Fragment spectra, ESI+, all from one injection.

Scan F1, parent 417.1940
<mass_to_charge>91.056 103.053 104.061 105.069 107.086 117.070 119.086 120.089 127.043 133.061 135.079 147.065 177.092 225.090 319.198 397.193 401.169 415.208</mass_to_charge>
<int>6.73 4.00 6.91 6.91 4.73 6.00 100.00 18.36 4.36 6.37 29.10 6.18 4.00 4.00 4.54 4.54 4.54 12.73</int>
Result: Best ion formula, uncertain: C23H29O7+. This scan alone may not settle the call. Elutes at 5.2 min.
Peak formulas, by exact mass: m/z 225.090 C15H13O2+; m/z 147.065 C6H11O4+; m/z 135.079 C9H11O+; m/z 119.086 C9H11+; m/z 117.070 C9H9+; m/z 107.086 C8H11+; m/z 105.069 C8H9+; m/z 103.053 C8H7+

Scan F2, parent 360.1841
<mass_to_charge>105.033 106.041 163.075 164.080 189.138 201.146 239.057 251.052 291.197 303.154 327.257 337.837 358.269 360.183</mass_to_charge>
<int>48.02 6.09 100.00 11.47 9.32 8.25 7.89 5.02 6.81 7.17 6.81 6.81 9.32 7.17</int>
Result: [M+NH4]+ of C20H22O5; probably Di(propylene glycol) dibenzoate, CC(COCC(C)OC(=O)c1ccccc1)OC(=O)c1ccccc1 or a near isomer. Likely class: Benzene and substituted derivatives. Elutes at 7.0 min.
Ranked candidates for C20H22O5 [M+NH4]+: Di(propylene glycol) dibenzoate, CC(COCC(C)OC(=O)c1ccccc1)OC(=O)c1ccccc1: 0.33; 2-(2-benzoyloxypropoxy)propyl benzoate, CC(COC(=O)c1ccccc1)OCC(C)OC(=O)c1ccccc1: 0.14; 2-(1-benzoyloxypropan-2-yloxy)propyl benzoate, CC(COC(=O)c1ccccc1)OC(C)COC(=O)c1ccccc1: 0.06; 3-(3-benzoyloxypropoxy)propyl benzoate, O=C(OCCCOCCCOC(=O)c1ccccc1)c1ccccc1: 0.04; other: 0.43
Peak formulas, by exact mass: m/z 360.183 C20H26NO5+ precursor; m/z 303.154 C18H23O4+ (loss of C2H3NO); m/z 201.146 C11H21O3+; m/z 163.075 C10H11O2+; m/z 105.033 C7H5O+

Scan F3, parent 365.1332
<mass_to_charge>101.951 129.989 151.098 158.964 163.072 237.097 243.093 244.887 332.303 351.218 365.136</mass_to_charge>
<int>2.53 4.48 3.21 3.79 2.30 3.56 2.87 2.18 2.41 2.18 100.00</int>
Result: Best ion formula, uncertain: C20H22NaO5+. This scan alone may not settle the call. Elutes at 8.9 min.

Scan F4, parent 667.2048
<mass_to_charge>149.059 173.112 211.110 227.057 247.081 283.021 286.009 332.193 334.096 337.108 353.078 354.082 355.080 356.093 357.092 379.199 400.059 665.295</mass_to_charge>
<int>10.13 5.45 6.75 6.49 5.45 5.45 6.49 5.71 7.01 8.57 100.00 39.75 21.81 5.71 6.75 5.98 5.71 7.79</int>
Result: Best ion formula, uncertain: C32H36NaO14+. This scan alone may not settle the call. Elutes at 5.4 min.
Peak formulas, by exact mass: m/z 247.081 C10H15O7+; m/z 149.059 C9H9O2+

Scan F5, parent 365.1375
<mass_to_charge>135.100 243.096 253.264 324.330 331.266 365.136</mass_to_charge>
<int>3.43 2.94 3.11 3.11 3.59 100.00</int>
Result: Best ion formula, uncertain: C20H22NaO5+. Another ion of the same compound would help confirm this. Elutes at 7.6 min.

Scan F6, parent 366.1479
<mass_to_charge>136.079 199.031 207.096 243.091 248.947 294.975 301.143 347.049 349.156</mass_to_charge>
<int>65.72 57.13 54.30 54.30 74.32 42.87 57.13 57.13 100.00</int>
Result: Best ion formula, uncertain: C16H25NNaO7+. Another ion of the same compound would help confirm this. Elutes at 1.9 min.

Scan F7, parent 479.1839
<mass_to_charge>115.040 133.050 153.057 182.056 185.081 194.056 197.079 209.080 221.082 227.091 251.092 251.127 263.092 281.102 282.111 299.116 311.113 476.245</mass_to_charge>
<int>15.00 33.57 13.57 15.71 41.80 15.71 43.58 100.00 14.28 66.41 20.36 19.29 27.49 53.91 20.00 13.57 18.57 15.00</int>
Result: Best ion formula, uncertain: C22H32NaO10+. This spectrum alone may not be enough to confirm it. Elutes at 2.2 min.
Peak formulas, by exact mass: m/z 311.113 C15H19O7+; m/z 281.102 C14H17O6+; m/z 263.092 C14H15O5+; m/z 251.092 C13H15O5+; m/z 227.091 C11H15O5+; m/z 221.082 C12H13O4+; m/z 209.080 C11H13O4+; m/z 185.081 C9H13O4+; m/z 133.050 C5H9O4+; m/z 115.040 C5H7O3+

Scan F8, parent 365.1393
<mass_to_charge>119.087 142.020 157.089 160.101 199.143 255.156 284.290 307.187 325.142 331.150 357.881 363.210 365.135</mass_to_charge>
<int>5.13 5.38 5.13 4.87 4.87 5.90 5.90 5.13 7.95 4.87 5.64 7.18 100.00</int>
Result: Best ion formula, uncertain: C20H22NaO5+. Another ion of the same compound would help confirm this. Elutes at 5.7 min.

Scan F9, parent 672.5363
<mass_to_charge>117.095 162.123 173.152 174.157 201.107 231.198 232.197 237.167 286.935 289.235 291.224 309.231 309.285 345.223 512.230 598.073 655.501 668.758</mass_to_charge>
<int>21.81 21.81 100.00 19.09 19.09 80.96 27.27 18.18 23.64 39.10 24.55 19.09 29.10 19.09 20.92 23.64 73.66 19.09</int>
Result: Best ion formula, uncertain: C36H75NNaO8+. Another ion of the same compound would help confirm this. Elutes at 6.9 min.
Peak formulas, by exact mass: m/z 655.501 C36H72NaO8+ (loss of NH3); m/z 289.235 C16H33O4+; m/z 237.167 C11H25O5+; m/z 201.107 C8H18NaO4+; m/z 173.152 C10H21O2+

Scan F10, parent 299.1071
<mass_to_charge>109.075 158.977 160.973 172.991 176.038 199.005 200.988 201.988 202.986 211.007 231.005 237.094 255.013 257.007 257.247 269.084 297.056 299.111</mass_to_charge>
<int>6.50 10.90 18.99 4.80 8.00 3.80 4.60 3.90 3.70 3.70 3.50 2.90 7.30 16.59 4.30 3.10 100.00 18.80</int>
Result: Best ion formula, uncertain: C12H20NaO7+. Another ion of the same compound would help confirm this. Elutes at 3.8 min.

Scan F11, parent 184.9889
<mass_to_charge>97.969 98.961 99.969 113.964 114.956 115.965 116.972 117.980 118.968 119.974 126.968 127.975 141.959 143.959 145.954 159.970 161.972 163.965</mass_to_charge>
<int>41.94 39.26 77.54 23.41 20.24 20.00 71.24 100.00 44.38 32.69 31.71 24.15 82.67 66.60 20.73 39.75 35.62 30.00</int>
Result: Reads as inorganic or metal-containing ion. This scan alone may not settle the call. Elutes at 9.9 min.

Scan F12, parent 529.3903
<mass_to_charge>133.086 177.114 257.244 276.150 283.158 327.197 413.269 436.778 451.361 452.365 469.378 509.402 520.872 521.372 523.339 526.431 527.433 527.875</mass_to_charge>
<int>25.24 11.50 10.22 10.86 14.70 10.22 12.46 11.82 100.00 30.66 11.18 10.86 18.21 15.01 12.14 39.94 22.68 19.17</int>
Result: Best ion formula, uncertain: C33H53O5+. Elutes at 6.5 min.

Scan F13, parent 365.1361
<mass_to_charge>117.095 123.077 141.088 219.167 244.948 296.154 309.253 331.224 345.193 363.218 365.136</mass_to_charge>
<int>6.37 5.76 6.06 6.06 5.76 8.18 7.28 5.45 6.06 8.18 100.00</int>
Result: Best ion formula, uncertain: C20H22NaO5+. Another ion of the same compound would help confirm this. Elutes at 5.3 min.

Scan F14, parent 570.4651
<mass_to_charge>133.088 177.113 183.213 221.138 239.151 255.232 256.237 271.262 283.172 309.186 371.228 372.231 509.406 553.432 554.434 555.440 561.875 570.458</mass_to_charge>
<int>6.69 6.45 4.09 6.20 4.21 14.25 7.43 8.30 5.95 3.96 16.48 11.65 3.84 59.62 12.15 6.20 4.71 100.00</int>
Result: Best ion formula, uncertain: C29H64NO9+. Elutes at 6.7 min.
Ranked candidates for C29H60O9 [M+NH4]+: CCCCCCCCCCCCCOCCOCCOCCOCCOCCOCCOCCOCCO: 0.27; CC(C)CCCCCCCCCCOCCOCCOCCOCCOCCOCCOCCOCCO: 0.04; other: 0.69
Peak formulas, by exact mass: m/z 570.458 C29H64NO9+ precursor; m/z 553.432 C29H61O9+ (loss of NH3); m/z 509.406 C27H57O8+ (loss of C2H7NO); m/z 371.228 C16H35O9+; m/z 283.172 C12H27O7+; m/z 271.262 C17H35O2+; m/z 255.232 C16H31O2+; m/z 221.138 C10H21O5+

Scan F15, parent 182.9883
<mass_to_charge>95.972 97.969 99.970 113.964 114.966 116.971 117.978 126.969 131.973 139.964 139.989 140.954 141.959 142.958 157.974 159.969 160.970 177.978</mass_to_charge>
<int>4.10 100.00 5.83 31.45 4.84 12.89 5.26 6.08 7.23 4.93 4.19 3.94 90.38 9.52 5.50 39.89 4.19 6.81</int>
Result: Reads as inorganic or metal-containing ion. Elutes at 10.0 min.

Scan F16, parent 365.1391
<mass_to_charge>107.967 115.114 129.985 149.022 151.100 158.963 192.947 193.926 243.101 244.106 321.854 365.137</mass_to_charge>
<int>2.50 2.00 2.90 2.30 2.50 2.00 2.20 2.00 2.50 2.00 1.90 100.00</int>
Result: Best ion formula, uncertain: C20H22NaO5+. This scan alone may not settle the call. Elutes at 9.0 min.

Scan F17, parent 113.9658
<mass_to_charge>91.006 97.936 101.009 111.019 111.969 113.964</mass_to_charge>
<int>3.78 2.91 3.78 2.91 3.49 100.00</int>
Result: Reads as inorganic or metal-containing ion. This scan alone may not settle the call. Elutes at 9.9 min.

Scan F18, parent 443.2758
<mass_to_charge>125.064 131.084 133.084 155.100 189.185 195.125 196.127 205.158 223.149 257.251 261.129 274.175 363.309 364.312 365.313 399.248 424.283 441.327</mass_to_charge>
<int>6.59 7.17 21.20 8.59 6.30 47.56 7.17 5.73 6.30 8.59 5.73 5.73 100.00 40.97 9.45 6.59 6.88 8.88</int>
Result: Tentatively CCCCCCCCCCCCOCCOCCOCCOCCOP(=O)(O)O or a related isomer (C20H43O8P, [M+H]+). Likely class: Organic phosphoric acids and derivatives. Elutes at 6.3 min.
Ranked candidates for C20H43O8P [M+H]+: CCCCCCCCCCCCOCCOCCOCCOCCOP(=O)(O)O: 0.64; other: 0.36
Peak formulas, by exact mass: m/z 399.248 C18H40O7P+ (loss of C2H4O); m/z 363.309 C20H43O5+ (loss of HPO3); m/z 223.149 C17H19+; m/z 205.158 C14H21O+; m/z 189.185 C11H25O2+; m/z 133.084 C6H13O3+; m/z 131.084 C10H11+

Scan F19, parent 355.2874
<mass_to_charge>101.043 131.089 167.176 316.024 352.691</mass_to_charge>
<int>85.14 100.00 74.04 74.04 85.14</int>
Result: Best ion formula, uncertain: C21H39O4+. This scan alone may not settle the call. Elutes at 7.0 min.

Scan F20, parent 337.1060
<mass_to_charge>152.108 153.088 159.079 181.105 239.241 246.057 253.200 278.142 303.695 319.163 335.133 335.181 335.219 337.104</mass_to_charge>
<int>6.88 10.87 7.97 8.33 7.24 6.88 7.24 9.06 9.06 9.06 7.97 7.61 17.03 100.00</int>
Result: Best ion formula, uncertain: C18H18NaO5+. Another ion of the same compound would help confirm this. Elutes at 4.6 min.

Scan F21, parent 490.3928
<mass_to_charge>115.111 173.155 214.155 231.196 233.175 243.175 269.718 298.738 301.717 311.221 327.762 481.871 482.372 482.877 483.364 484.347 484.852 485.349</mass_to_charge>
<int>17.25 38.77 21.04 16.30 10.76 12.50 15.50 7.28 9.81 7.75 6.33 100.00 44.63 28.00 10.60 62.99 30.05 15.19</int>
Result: Best ion formula, uncertain: C30H52NO4+. This scan alone may not settle the call. Much of the strong signal is not assigned to this ion. Elutes at 8.1 min.

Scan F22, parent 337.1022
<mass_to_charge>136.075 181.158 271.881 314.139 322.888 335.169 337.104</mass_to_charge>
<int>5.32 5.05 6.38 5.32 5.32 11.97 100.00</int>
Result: Composition C18H18NaO5+; not identified further. Another ion of the same compound would help confirm this. Elutes at 1.8 min.

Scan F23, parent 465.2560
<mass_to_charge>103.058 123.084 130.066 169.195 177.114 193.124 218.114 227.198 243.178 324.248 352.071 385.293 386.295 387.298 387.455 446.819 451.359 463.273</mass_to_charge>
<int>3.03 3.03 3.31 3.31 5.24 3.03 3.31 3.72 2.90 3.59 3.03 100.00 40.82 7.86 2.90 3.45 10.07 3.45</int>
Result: Tentatively CCCCCCCCCCCCOCCOCCOCCOCCOP(=O)(O)O or a related isomer (C20H43O8P, [M+Na]+). Another ion of the same compound would help confirm this. Elutes at 6.3 min.
Peak formulas, by exact mass: m/z 385.293 C20H42NaO5+ (loss of HPO3)

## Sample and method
Organism: Homo sapiens
Instrument: maXis
Material: skin swab
Project: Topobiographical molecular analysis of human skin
